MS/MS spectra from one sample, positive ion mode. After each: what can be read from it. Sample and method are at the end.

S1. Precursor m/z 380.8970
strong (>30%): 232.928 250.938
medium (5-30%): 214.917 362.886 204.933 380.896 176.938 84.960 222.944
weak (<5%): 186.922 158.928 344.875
Reads as inorganic or metal-containing ion. (p = 0.80). Observed at 0.8 min.

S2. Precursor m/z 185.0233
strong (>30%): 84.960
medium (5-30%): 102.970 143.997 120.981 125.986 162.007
Probably not a sample metabolite as such: calcium adduct ion, CaC5H9N2O3+. (p = 0.93). Observed at 0.8 min.

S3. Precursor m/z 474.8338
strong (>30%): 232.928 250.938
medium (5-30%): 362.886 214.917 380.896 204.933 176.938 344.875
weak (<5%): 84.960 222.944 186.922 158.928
Reads as inorganic or metal-containing ion. (p = 0.80). Observed at 0.8 min.

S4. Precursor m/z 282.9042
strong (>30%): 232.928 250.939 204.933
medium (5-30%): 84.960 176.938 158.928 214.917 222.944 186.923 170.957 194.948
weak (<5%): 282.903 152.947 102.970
Reads as inorganic or metal-containing ion. (p = 0.80). Observed at 0.9 min.

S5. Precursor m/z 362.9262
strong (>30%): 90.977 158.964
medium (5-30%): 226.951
Probably not a sample metabolite as such: salt cluster ion, C5H5O10Na6+. (p = 0.94). Observed at 0.9 min.

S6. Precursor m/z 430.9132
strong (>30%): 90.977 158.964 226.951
Probably not a sample metabolite as such: salt cluster ion, C6H6O12Na7+. (p = 0.84). Observed at 0.9 min.

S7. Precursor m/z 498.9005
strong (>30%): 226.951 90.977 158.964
Probably not a sample metabolite as such: salt cluster ion, C7H3O10F6Na6+. (p = 0.96). Observed at 0.9 min.

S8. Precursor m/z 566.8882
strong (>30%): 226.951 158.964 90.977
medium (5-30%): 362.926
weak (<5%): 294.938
Reads as inorganic or metal-containing ion. (p = 0.80). Observed at 0.9 min.

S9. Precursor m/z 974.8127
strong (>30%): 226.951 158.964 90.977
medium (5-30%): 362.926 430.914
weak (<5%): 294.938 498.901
Probably not a sample metabolite as such: salt cluster ion, C14H10O24F6Na13+. (p = 0.88). Observed at 0.9 min.

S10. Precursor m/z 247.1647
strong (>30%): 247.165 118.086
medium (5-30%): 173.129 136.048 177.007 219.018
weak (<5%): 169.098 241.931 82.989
Best ion formula, uncertain: C11H23N2O4+. Class: Carboxylic acids and derivatives. (p = 0.51). Observed at 1.0 min.
Assigned peaks: 118.086 C5H12NO2+ | 169.098 C8H13N2O2+ loss of C3H10O2 | 173.129 C8H17N2O2+ loss of C3H6O2 | 247.165 C11H23N2O4+ precursor

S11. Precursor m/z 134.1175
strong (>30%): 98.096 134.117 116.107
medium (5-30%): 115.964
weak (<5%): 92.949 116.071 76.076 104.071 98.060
Likely Diisopropanolamine, CC(O)CNCC(C)O (C6H15NO2, [M+H]+). Class: Organooxygen compounds. (p = 0.88). Observed at 1.0 min.
Assigned peaks: 98.096 C6H12N+ loss of 2 H2O | 116.107 C6H14NO+ loss of H2O | 134.117 C6H16NO2+ precursor
Chance of each structure for C6H15NO2 [M+H]+: Diisopropanolamine, CC(O)CNCC(C)O, p=88% | none of these, p=12%

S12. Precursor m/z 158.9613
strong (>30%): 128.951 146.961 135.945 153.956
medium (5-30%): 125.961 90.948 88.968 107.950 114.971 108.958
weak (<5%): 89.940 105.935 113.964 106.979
Reads as inorganic or metal-containing ion. (p = 0.80). Observed at 1.0 min.

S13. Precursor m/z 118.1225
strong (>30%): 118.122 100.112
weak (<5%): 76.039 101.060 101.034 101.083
Tentatively 3-(propylamino)propan-1-ol, CCCNCCCO or a related isomer (C6H15NO, [M+H]+). Class: Organonitrogen compounds. (p = 0.55). Observed at 1.0 min.
Assigned peaks: 100.112 C6H14N+ loss of H2O | 118.122 C6H16NO+ precursor
Chance of each structure for C6H15NO [M+H]+: N,N-Diethylethanolamine, CCN(CC)CCO, p=22% | 3-(propylamino)propan-1-ol, CCCNCCCO, p=6% | none of these, p=72%

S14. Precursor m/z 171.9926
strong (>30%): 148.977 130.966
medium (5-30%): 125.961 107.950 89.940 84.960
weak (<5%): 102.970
Reads as inorganic or metal-containing ion. (p = 0.80). Observed at 1.0 min.

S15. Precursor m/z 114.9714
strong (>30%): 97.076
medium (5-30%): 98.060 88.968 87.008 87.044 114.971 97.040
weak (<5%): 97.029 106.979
Not annotated. Observed at 1.1 min.

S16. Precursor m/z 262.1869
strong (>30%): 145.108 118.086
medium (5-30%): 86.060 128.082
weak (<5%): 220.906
Formula candidates: C10H24N5O3+ (87% of fragment height). If right, neutral C10H23N5O3, [M+H]+. Under C10H24N5O3+: fragments: 145.108 C5H13N4O+, 128.082 C5H10N3O+, 118.086 C5H12NO2+, 86.060 C4H8NO+. Observed at 1.1 min.

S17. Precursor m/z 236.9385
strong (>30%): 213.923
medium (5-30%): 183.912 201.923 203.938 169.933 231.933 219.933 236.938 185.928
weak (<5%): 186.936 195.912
Reads as inorganic or metal-containing ion. (p = 0.80). Observed at 1.1 min.

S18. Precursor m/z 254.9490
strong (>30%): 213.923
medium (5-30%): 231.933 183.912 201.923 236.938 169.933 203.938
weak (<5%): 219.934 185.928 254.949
Reads as inorganic or metal-containing ion. (p = 0.80). Observed at 1.1 min.

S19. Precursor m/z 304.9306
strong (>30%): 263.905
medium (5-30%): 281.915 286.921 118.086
Reads as inorganic or metal-containing ion. (p = 0.80). Observed at 1.1 min.

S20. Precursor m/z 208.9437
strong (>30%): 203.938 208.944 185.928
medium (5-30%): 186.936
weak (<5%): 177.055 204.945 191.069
Reads as inorganic or metal-containing ion. (p = 0.80). Observed at 1.1 min.

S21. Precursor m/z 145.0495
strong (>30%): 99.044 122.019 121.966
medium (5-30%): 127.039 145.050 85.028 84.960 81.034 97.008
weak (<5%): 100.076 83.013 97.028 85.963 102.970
Ion formula C6H9O4+; adduct and structure open. A better scan would help confirm this. (p = 0.96). Observed at 1.1 min.
Assigned peaks: 81.034 C5H5O+ loss of CH2O2 + H2O | 85.028 C4H5O2+ loss of C2H4O2 | 99.044 C5H7O2+ loss of CH2O2 | 127.039 C6H7O3+ loss of H2O | 145.050 C6H9O4+ precursor

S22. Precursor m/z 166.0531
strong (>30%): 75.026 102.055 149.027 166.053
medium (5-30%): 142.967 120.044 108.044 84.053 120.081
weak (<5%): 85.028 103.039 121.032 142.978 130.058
Likely Methionine sulfoxide, C[S+]([O-])CCC(N)C(=O)O (C5H11NO3S, [M+H]+). Class: Carboxylic acids and derivatives. (p = 0.86). Observed at 1.1 min.
Assigned peaks: 75.026 C3H7S+ loss of C2H5NO3 | 85.028 C4H5O2+ loss of CH7NOS | 102.055 C4H8NO2+ loss of CH4OS | 103.039 C4H7O3+ loss of CH5NS | 121.032 C4H9O2S+ loss of CH3NO | 149.027 C5H9O3S+ loss of NH3 | 166.053 C5H12NO3S+ precursor
Chance of each structure for C5H11NO3S [M+H]+: Methionine sulfoxide, C[S+]([O-])CCC(N)C(=O)O, p=86% | none of these, p=14%

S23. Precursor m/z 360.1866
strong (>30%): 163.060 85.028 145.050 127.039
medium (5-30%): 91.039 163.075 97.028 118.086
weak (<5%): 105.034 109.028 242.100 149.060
Likely formula C13H26O10 ([M+NH4]+, ion C13H30NO10+). A better scan would help confirm this. (p = 0.74). Observed at 1.1 min.
Assigned peaks: 85.028 C4H5O2+ | 91.039 C3H7O3+ | 97.028 C5H5O2+ | 127.039 C6H7O3+ | 145.050 C6H9O4+ | 163.060 C6H11O5+ | 163.075 C10H11O2+

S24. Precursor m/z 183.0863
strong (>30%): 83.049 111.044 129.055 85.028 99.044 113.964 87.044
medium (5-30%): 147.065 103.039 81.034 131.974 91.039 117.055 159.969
[M+H]+ of C6H14O6; probably Mannitol, OCC(O)C(O)C(O)C(O)CO or a near isomer. Class: Organooxygen compounds. (p = 0.72). Observed at 1.1 min.
Assigned peaks: 81.034 C5H5O+ | 83.049 C5H7O+ | 85.028 C4H5O2+ loss of C2H10O4 | 87.044 C4H7O2+ loss of C2H8O4 | 91.039 C3H7O3+ loss of C3H8O3 | 99.044 C5H7O2+ loss of CH8O4 | 103.039 C4H7O3+ loss of C2H8O3 | 111.044 C6H7O2+ loss of H8O4 | 117.055 C5H9O3+ loss of CH6O3 | 129.055 C6H9O3+ loss of 3 H2O | 147.065 C6H11O4+ loss of 2 H2O
Chance of each structure for C6H14O6 [M+H]+: Mannitol, OCC(O)C(O)C(O)C(O)CO, p=72% | none of these, p=28%

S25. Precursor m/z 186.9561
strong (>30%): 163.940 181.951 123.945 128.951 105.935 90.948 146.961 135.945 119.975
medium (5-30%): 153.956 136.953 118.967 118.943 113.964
Reads as inorganic or metal-containing ion. (p = 0.80). Observed at 1.1 min.

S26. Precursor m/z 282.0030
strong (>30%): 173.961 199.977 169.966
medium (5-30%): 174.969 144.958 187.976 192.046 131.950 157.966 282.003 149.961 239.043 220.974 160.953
Reads as inorganic or metal-containing ion. (p = 0.80). Observed at 1.1 min.

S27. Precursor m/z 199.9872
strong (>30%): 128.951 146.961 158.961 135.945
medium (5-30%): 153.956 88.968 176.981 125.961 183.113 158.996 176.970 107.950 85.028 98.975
Reads as inorganic or metal-containing ion. (p = 0.80). Observed at 1.2 min.

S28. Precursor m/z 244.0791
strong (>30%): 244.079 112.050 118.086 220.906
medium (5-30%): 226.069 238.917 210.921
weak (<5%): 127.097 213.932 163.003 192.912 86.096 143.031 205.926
Best ion formula, uncertain: C8H15NNaO6+. Observed at 1.2 min.

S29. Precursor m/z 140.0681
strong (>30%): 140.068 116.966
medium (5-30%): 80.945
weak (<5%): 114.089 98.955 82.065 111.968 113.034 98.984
Reads as inorganic or metal-containing ion. (p = 0.80). Observed at 1.2 min.
